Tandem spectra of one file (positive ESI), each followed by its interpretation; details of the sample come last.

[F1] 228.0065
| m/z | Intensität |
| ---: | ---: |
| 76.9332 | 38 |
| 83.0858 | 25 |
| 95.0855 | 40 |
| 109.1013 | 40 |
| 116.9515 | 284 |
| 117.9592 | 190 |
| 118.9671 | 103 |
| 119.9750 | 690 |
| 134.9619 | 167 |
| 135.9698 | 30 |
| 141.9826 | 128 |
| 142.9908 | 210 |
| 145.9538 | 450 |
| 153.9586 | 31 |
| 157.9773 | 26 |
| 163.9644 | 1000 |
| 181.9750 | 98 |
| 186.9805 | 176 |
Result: Likely inorganic or metal-containing ion. Retention time: 1391 s.

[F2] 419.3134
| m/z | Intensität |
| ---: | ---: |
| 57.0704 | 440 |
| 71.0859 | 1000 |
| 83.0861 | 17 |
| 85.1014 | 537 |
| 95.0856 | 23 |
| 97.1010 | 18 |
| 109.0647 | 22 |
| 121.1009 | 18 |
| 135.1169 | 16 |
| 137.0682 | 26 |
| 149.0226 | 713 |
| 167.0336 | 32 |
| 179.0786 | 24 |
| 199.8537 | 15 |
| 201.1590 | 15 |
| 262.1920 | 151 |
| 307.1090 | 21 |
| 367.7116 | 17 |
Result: Ranked ion formulas (unconfirmed): C26H43O4+, score 0.89. Assuming C26H43O4+: peaks explained: 149.0226 C8H5O3+, 85.1014 C6H13+, 71.0859 C5H11+, 57.0704 C4H9+. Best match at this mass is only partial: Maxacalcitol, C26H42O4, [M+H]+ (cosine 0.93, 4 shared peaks). Retention time: 1391 s.

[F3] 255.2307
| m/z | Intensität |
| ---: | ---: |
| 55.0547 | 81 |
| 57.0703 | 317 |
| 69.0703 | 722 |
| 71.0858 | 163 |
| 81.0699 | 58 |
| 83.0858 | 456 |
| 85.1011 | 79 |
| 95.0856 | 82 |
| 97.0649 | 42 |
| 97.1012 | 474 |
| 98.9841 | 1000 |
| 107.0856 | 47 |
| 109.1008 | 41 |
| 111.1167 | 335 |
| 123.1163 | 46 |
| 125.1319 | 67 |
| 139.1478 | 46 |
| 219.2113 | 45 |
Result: Composition C16H31O2+; not identified further. Class: Fatty Acyls. Retention time: 1391 s.
Peak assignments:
  55.0547 = C4H7+
  57.0703 = C4H9+
  69.0703 = C5H9+
  71.0858 = C5H11+
  81.0699 = C6H9+
  83.0858 = C6H11+
  85.1011 = C6H13+
  95.0856 = C7H11+
  97.0649 = C6H9O+
  97.1012 = C7H13+
  107.0856 = C8H11+
  109.1008 = C8H13+
  111.1167 = C8H15+
  123.1163 = C9H15+
  125.1319 = C9H17+
  139.1478 = C10H19+
  219.2113 = C16H27+ (loss of 2 H2O)

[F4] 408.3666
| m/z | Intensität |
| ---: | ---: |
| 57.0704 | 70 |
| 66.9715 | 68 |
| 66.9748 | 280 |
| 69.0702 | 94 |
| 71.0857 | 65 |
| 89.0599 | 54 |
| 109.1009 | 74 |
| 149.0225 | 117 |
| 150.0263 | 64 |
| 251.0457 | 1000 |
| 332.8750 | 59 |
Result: Small ions: 109.1009 C8H13+, 89.0599 C4H9O2+, 71.0857 C5H11+, 69.0702 C5H9+. Retention time: 1392 s.

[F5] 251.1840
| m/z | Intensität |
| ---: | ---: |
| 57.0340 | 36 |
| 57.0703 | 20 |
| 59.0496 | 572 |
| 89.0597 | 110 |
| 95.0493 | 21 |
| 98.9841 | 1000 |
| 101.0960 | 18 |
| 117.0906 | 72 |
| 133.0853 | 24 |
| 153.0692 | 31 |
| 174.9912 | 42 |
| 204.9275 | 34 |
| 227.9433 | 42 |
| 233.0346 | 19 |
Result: Composition C12H27O5+; not identified further. Retention time: 1395 s.

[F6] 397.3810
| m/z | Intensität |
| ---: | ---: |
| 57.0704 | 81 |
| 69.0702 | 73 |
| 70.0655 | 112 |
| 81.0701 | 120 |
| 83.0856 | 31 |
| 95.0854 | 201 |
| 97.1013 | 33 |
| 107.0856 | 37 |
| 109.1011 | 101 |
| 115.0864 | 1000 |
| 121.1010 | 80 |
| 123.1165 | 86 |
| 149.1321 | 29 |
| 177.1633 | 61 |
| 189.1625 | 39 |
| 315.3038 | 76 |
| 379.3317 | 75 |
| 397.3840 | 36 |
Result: Small ions: 123.1165 C9H15+, 121.1010 C9H13+, 115.0864 C5H11N2O+, 109.1011 C8H13+, 95.0854 C7H11+, 81.0701 C6H9+, 70.0655 C4H8N+, 69.0702 C5H9+. Retention time: 1396 s.

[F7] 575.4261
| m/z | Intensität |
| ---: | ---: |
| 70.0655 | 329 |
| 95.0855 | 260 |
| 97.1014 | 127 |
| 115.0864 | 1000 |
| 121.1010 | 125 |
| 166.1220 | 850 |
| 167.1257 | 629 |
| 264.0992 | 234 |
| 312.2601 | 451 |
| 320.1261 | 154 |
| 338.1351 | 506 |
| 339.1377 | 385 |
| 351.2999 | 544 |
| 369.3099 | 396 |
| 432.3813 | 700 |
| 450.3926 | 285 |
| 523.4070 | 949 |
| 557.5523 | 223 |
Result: Small ions: 166.1220 C10H16NO+, 121.1010 C9H13+, 115.0864 C5H11N2O+, 97.1014 C7H13+, 95.0855 C7H11+, 70.0655 C4H8N+. Retention time: 1402 s.

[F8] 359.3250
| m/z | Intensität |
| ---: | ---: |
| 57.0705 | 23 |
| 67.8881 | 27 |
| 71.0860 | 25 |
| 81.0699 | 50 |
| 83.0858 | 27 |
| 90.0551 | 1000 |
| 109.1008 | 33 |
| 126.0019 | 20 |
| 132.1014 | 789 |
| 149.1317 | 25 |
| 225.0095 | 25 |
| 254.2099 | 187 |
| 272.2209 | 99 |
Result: Likely formula C20H39NO3 ([M+NH4]+, ion C20H43N2O3+). Retention time: 1403 s.
Peak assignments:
  81.0699 = C6H9+
  90.0551 = C3H8NO2+
  132.1014 = C6H14NO2+
  272.2209 = C15H30NO3+ (loss of C5H13N)

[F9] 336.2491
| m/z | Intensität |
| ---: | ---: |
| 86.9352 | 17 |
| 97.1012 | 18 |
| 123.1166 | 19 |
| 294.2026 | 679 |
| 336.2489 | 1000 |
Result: Best ion formula, uncertain: C18H35NNaO3+. A better scan would help confirm this. Retention time: 1404 s.
Chance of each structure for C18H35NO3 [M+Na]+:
  N-palmitoylglycine, CCCCCCCCCCCCCCCC(=O)NCC(=O)O 22%
  propan-2-yl 2-[dodecanoyl(methyl)amino]acetate, CCCCCCCCCCCC(=O)N(C)CC(=O)OC(C)C 3%
  none of these 75%
Peak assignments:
  294.2026 = C15H29NNaO3+ (loss of C3H6)
  336.2489 = C18H35NNaO3+ (precursor)

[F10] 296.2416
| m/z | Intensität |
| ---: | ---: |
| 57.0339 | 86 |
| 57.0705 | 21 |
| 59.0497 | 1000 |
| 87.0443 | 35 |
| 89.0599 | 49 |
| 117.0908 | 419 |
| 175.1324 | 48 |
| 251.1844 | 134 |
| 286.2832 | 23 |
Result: Likely formula C14H30O5 ([M+NH4]+, ion C14H34NO5+). Retention time: 1404 s.
Chance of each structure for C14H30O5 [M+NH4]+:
  CCOCC(C)OCC(C)OCC(C)OCC(C)O 27%
  2-[2-[2-(2-ethoxypropoxy)propoxy]propoxy]propan-1-ol, CCOC(C)COC(C)COC(C)COC(C)CO 8%
  CCOCCCOCCCOCCCOCCCO (in silico) 3%
  none of these 62%
Peak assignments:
  57.0339 = C3H5O+
  59.0497 = C3H7O+
  89.0599 = C4H9O2+
  117.0908 = C6H13O2+
  251.1844 = C12H27O5+ (loss of C2H7N)

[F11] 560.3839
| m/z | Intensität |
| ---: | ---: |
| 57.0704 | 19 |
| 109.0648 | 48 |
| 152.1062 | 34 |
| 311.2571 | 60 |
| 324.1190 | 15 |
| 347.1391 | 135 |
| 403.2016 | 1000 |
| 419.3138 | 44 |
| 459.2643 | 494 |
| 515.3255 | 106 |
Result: Ranked ion formulas (unconfirmed): C33H55NO4P+, score 0.30. Retention time: 1408 s.

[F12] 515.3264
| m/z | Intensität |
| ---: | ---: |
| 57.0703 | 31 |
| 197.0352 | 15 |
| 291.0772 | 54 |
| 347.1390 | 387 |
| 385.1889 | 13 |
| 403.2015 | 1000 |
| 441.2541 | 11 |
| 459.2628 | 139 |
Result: Likely formula C31H47O4P ([M+H]+, ion C31H48O4P+). Retention time: 1409 s.
Peak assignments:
  291.0772 = C15H16O4P+
  347.1390 = C19H24O4P+
  403.2015 = C23H32O4P+

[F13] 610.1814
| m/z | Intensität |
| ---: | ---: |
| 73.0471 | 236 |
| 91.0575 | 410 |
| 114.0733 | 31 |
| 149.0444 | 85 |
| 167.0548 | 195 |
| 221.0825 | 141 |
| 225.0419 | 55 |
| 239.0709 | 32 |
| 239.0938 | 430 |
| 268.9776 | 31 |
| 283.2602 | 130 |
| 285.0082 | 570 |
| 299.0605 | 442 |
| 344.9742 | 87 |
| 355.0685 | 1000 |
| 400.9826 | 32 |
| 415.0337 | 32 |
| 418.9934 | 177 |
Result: Likely siloxane background ion. Retention time: 1411 s.

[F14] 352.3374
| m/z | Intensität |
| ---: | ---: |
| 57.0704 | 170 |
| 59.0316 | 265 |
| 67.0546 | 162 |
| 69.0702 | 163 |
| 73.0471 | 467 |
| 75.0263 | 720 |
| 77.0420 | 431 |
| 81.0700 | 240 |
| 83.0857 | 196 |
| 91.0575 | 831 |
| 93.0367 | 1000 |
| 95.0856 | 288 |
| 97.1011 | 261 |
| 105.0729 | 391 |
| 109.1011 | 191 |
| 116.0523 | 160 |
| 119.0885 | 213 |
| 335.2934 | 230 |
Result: Small ions: 109.1011 C8H13+, 97.1011 C7H13+, 95.0856 C7H11+, 83.0857 C6H11+, 81.0700 C6H9+, 69.0702 C5H9+, 67.0546 C5H7+. Retention time: 1416 s.

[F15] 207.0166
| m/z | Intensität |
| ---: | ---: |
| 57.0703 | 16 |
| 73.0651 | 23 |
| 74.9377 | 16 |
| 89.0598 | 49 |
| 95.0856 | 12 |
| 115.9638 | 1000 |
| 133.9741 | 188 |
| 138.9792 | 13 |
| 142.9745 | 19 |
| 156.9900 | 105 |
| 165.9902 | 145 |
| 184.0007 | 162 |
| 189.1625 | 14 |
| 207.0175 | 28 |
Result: Likely inorganic or metal-containing ion. Retention time: 1416 s.

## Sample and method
Organism: Pseudovibrio ascidiaceicola
Instrument: Q Exactive Plus
Preparation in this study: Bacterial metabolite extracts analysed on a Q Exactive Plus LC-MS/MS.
Setting: Wadden Sea isolate
Material: bacterial metabolite extract
Project: microbeMASST submission MPI Bremen
MassIVE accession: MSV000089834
